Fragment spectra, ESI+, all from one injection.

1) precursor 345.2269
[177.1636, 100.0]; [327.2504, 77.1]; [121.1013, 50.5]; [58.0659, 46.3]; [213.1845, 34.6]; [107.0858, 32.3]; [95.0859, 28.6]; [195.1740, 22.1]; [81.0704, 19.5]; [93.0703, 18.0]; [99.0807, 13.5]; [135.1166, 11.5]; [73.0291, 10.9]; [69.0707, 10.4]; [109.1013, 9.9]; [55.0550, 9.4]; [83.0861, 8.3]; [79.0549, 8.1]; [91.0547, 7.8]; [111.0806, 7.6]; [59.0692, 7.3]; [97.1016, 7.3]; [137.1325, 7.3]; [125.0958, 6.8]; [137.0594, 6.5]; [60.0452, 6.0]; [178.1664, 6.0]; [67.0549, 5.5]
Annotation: Ion C18H33O6+, likely [M+H]+ of C18H32O6; structure open. Collision energy 27.5.
Peak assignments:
55.0550: C4H7+
67.0549: C5H7+
69.0707: C5H9+
73.0291: C3H5O2+
79.0549: C6H7+
81.0704: C6H9+
83.0861: C6H11+
91.0547: C7H7+
93.0703: C7H9+
95.0859: C7H11+
97.1016: C7H13+
99.0807: C6H11O+
107.0858: C8H11+
109.1013: C8H13+
111.0806: C7H11O+
121.1013: C9H13+
125.0958: C8H13O+
135.1166: C10H15+
137.0594: C8H9O2+
137.1325: C10H17+
177.1636: C13H21+
195.1740: C13H23O+
213.1845: C13H25O2+

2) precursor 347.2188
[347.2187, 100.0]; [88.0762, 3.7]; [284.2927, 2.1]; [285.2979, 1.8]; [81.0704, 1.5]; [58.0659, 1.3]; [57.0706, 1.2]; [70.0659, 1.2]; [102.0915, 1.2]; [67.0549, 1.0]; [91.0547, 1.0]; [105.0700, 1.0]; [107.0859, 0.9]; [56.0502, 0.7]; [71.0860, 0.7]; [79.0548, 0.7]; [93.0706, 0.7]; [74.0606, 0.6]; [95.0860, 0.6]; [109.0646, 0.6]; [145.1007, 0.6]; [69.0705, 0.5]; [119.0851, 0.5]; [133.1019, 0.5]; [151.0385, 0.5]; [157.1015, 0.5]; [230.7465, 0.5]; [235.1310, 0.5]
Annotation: Low-mass fragments fit 145.1007 C11H13+, 133.1019 C10H13+, 119.0851 C9H11+, 107.0859 C8H11+, 105.0700 C8H9+, 102.0915 C5H12NO+, 95.0860 C7H11+, 93.0706 C7H9+, 91.0547 C7H7+, 88.0762 C4H10NO+, 81.0704 C6H9+, 79.0548 C6H7+, 74.0606 C3H8NO+, 71.0860 C5H11+, 70.0659 C4H8N+, 69.0705 C5H9+, 67.0549 C5H7+, 58.0659 C3H8N+, 57.0706 C4H9+, 56.0502 C3H6N+. Commonly read as 91.0547 (benzyl or tropylium), 70.0659 (proline immonium), though other structures fit. No confident formula. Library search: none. Collision energy 27.5.

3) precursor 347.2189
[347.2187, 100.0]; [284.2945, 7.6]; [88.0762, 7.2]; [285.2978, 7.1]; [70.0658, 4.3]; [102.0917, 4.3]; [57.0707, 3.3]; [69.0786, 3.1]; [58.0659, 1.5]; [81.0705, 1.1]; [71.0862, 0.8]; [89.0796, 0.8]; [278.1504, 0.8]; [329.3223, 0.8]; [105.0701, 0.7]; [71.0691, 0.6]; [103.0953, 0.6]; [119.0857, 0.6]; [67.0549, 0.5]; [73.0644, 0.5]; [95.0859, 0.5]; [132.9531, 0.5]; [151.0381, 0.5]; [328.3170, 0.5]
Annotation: Low-mass fragments fit 119.0857 C9H11+, 105.0701 C8H9+, 102.0917 C5H12NO+, 95.0859 C7H11+, 88.0762 C4H10NO+, 81.0705 C6H9+, 71.0862 C5H11+, 70.0658 C4H8N+, 67.0549 C5H7+, 58.0659 C3H8N+, 57.0707 C4H9+. Commonly read as 70.0658 (proline immonium), though other structures fit. No confident formula. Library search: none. Collision energy 27.5.

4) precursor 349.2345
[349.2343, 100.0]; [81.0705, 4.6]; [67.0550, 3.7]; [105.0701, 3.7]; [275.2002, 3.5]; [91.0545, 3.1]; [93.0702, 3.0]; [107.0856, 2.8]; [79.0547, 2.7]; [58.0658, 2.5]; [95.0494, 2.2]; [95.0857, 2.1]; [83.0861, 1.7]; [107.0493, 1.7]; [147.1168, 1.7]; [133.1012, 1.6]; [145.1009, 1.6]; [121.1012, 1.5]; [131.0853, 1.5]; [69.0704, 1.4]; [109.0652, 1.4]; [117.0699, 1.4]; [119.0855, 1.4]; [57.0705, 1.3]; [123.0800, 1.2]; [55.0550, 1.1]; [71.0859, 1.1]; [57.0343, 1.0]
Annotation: Low-mass fragments fit 147.1168 C11H15+, 145.1009 C11H13+, 133.1012 C10H13+, 131.0853 C10H11+, 121.1012 C9H13+, 119.0855 C9H11+, 117.0699 C9H9+, 109.0652 C7H9O+, 107.0856 C8H11+, 107.0493 C7H7O+, 105.0701 C8H9+, 95.0857 C7H11+, 95.0494 C6H7O+, 93.0702 C7H9+, 91.0545 C7H7+, 83.0861 C6H11+, 81.0705 C6H9+, 79.0547 C6H7+, 71.0859 C5H11+, 69.0704 C5H9+, 67.0550 C5H7+, 58.0658 C3H8N+, 57.0705 C4H9+, 57.0343 C3H5O+, 55.0550 C4H7+. Commonly read as 91.0545 (benzyl or tropylium), though other structures fit. No confident formula. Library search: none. Collision energy 27.5.

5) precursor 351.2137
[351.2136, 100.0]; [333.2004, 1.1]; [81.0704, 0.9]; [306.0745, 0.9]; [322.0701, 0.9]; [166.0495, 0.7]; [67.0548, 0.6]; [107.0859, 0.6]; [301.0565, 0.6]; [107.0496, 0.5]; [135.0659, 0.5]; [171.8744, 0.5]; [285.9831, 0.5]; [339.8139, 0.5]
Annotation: Ion formula probably C18H32NaO5+. This spectrum alone may not be enough to confirm it. Collision energy 27.5.

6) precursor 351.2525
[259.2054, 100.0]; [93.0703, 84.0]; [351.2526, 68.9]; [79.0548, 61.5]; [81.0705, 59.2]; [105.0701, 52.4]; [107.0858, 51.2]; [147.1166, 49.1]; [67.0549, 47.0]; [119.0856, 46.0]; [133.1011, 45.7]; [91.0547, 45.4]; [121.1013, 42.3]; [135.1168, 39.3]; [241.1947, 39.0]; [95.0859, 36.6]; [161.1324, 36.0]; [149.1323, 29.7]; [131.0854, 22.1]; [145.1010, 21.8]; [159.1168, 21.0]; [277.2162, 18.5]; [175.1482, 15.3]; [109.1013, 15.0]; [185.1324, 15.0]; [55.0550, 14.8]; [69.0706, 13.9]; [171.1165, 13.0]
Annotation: Ion C21H35O4+, likely [M+H]+ of C21H34O4; structure open. Collision energy 27.5.
Peak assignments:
55.0550: C4H7+
67.0549: C5H7+
69.0706: C5H9+
79.0548: C6H7+
81.0705: C6H9+
91.0547: C7H7+
93.0703: C7H9+
95.0859: C7H11+
105.0701: C8H9+
107.0858: C8H11+
109.1013: C8H13+
119.0856: C9H11+
121.1013: C9H13+
131.0854: C10H11+
133.1011: C10H13+
135.1168: C10H15+
145.1010: C11H13+
147.1166: C11H15+
149.1323: C11H17+
159.1168: C12H15+
161.1324: C12H17+
171.1165: C13H15+
175.1482: C13H19+
185.1324: C14H17+
241.1947: C18H25+
259.2054: C18H27O+ (C3H8O3 lost)
277.2162: C18H29O2+ (C3H6O2 lost)
351.2526: precursor

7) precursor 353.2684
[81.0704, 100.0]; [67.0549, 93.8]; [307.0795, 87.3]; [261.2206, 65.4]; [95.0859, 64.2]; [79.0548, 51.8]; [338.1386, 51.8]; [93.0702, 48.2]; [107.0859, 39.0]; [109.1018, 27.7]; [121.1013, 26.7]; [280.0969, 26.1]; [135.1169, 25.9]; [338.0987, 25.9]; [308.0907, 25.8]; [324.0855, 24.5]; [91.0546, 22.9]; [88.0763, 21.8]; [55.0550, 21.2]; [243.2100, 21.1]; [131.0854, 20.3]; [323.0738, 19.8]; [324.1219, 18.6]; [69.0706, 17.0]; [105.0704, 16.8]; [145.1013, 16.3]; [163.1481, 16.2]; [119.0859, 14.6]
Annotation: Tentatively the lipid MG 18:3 (C21H36O4, [M+H]+). Collision energy 27.5.
Peak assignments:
55.0550: C4H7+
67.0549: C5H7+
69.0706: C5H9+
79.0548: C6H7+
81.0704: C6H9+
91.0546: C7H7+
93.0702: C7H9+
95.0859: C7H11+
105.0704: C8H9+
107.0859: C8H11+
109.1018: C8H13+
119.0859: C9H11+
121.1013: C9H13+
131.0854: C10H11+
135.1169: C10H15+
145.1013: C11H13+
163.1481: C12H19+
243.2100: C18H27+
261.2206: C18H29O+ (C3H8O3 lost)

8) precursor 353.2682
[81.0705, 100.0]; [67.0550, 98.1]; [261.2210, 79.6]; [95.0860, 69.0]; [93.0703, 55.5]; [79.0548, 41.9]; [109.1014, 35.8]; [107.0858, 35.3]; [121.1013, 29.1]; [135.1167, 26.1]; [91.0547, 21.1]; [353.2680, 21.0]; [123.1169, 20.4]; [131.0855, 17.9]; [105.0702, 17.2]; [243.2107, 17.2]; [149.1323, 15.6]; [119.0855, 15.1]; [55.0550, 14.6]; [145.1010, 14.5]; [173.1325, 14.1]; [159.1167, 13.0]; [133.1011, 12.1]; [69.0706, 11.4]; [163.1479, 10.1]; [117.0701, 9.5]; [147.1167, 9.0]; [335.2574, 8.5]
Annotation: Tentatively the lipid MG 18:3 (C21H36O4, [M+H]+). Collision energy 27.5.
Peak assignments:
55.0550: C4H7+
67.0550: C5H7+
69.0706: C5H9+
79.0548: C6H7+
81.0705: C6H9+
91.0547: C7H7+
93.0703: C7H9+
95.0860: C7H11+
105.0702: C8H9+
107.0858: C8H11+
109.1014: C8H13+
117.0701: C9H9+
119.0855: C9H11+
121.1013: C9H13+
123.1169: C9H15+
131.0855: C10H11+
133.1011: C10H13+
135.1167: C10H15+
145.1010: C11H13+
147.1167: C11H15+
149.1323: C11H17+
159.1167: C12H15+
163.1479: C12H19+
173.1325: C13H17+
243.2107: C18H27+
261.2210: C18H29O+ (C3H8O3 lost)
335.2574: C21H35O3+ (H2O lost)
353.2680: precursor

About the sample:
Study organism: Aconitum carmichaelii
MS platform: Q Exactive
Data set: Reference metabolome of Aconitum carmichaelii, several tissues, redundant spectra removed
